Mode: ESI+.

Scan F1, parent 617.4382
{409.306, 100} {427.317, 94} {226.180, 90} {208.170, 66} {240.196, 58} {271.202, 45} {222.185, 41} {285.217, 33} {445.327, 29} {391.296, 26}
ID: No confident formula. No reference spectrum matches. Observed at 363 s.

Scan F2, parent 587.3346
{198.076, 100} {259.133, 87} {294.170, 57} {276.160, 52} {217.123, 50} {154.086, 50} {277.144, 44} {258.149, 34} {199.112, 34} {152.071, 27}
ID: Tentative composition C32H47N2O8+. Estimated probability 0.82. Observed at 365 s.
Peak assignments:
  m/z 294.170 C16H24NO4+
  m/z 277.144 C16H21O4+
  m/z 276.160 C16H22NO3+
  m/z 259.133 C16H19O3+
  m/z 258.149 C16H20NO2+
  m/z 217.123 C14H17O2+
  m/z 199.112 C14H15O+
  m/z 198.076 C9H12NO4+
  m/z 154.086 C8H12NO2+
  m/z 152.071 C8H10NO2+

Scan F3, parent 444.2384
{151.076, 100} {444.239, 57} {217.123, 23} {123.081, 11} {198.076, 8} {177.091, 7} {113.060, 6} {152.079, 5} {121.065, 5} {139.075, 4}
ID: Tentative composition C25H34NO6+. Estimated probability 0.82. Observed at 370 s.
Peak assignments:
  m/z 444.239 C25H34NO6+ (precursor)
  m/z 217.123 C14H17O2+
  m/z 198.076 C9H12NO4+
  m/z 177.091 C11H13O2+
  m/z 151.076 C9H11O2+
  m/z 139.075 C8H11O2+
  m/z 123.081 C8H11O+
  m/z 121.065 C8H9O+
  m/z 113.060 C6H9O2+

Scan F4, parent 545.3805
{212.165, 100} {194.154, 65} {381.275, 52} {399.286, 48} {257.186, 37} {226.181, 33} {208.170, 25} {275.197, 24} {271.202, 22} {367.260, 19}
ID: Tentative composition C28H53N2O8+. Estimated probability 0.78. Observed at 372 s.
Peak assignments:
  m/z 399.286 C21H39N2O5+
  m/z 381.275 C21H37N2O4+
  m/z 367.260 C20H35N2O4+
  m/z 275.197 C13H27N2O4+
  m/z 271.202 C14H27N2O3+
  m/z 257.186 C13H25N2O3+
  m/z 226.181 C13H24NO2+
  m/z 212.165 C12H22NO2+
  m/z 208.170 C13H22NO+
  m/z 194.154 C12H20NO+

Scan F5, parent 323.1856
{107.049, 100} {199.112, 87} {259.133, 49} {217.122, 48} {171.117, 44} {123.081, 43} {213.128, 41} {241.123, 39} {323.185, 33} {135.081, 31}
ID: C18H27O5+; most likely C18H26O5 as [M+H]+. No structure assigned. Estimated probability 0.89. Observed at 373 s.
Peak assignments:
  m/z 323.185 C18H27O5+ (precursor)
  m/z 259.133 C16H19O3+ (loss of C2H8O2)
  m/z 241.123 C16H17O2+ (loss of C2H10O3)
  m/z 217.122 C14H17O2+
  m/z 213.128 C15H17O+
  m/z 171.117 C13H15+
  m/z 135.081 C9H11O+
  m/z 123.081 C8H11O+
  m/z 107.049 C7H7O+

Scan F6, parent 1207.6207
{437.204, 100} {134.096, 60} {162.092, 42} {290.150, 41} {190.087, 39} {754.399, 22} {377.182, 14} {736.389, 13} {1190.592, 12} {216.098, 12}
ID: Mass differences fit NH3 to 1190.592. By mass alone: 134.096 C9H12N+. No confident formula. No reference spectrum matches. Observed at 375 s.

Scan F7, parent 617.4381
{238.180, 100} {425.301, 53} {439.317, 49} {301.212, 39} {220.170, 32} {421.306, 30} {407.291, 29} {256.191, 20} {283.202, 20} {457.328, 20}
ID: No confident formula. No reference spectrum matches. Observed at 376 s.

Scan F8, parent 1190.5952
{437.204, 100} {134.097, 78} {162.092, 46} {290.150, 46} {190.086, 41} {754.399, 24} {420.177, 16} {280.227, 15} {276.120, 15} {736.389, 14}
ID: Tentative composition C57H92NO25+. Estimated probability 0.53. Observed at 377 s.
Peak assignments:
  m/z 754.399 C38H60NO14+
  m/z 736.389 C38H58NO13+
  m/z 437.204 C19H33O11+
  m/z 420.177 C32H22N+
  m/z 290.150 C17H22O4+•
  m/z 280.227 C17H30NO2+
  m/z 190.086 C11H12NO2+
  m/z 162.092 C10H12NO+

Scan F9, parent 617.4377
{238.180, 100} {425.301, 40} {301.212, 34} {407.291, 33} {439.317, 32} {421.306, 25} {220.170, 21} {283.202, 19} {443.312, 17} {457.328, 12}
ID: No confident formula. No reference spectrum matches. Observed at 382 s.

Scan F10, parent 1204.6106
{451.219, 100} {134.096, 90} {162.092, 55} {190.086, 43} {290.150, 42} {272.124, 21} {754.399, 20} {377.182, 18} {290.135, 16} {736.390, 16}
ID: By mass alone: 134.096 C9H12N+. No confident formula. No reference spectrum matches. Observed at 385 s.

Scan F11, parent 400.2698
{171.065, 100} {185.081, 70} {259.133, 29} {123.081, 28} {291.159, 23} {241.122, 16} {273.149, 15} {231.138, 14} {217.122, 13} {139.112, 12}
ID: C21H38NO6+; most likely C21H34O6 as [M+NH4]+. No structure assigned. Estimated probability 0.83. Observed at 386 s.
Peak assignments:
  m/z 217.122 C14H17O2+
  m/z 185.081 C9H13O4+
  m/z 171.065 C8H11O4+
  m/z 139.112 C9H15O+
  m/z 123.081 C8H11O+

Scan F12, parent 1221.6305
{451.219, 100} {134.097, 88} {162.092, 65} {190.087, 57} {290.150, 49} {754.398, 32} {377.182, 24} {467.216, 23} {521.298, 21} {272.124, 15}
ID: By mass alone: 134.097 C9H12N+. No confident formula. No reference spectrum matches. Observed at 386 s.

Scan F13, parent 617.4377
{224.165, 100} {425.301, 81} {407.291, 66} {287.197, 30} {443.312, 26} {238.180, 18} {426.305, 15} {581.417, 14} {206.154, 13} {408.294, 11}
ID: Mass differences fit 2 H2O to 581.417. No confident formula. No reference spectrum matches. Observed at 387 s.

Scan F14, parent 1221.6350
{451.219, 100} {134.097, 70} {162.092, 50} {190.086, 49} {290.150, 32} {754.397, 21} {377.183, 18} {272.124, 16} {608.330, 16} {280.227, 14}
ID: By mass alone: 134.097 C9H12N+. No confident formula. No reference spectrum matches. Observed at 387 s.

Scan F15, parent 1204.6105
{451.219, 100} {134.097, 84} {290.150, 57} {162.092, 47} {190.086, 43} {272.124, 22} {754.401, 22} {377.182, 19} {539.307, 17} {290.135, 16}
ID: By mass alone: 134.097 C9H12N+. No confident formula. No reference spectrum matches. Observed at 390 s.

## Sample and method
Sample origin: Streptomyces sp.
Acquired on: Q Exactive
Preparation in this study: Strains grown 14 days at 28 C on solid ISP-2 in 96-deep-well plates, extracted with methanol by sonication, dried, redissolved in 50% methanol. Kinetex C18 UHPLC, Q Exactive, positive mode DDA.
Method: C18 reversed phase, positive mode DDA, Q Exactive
Material: culture extract
Time: 14 days
Medium: ISP-2 agar
Extract: methanol
Title: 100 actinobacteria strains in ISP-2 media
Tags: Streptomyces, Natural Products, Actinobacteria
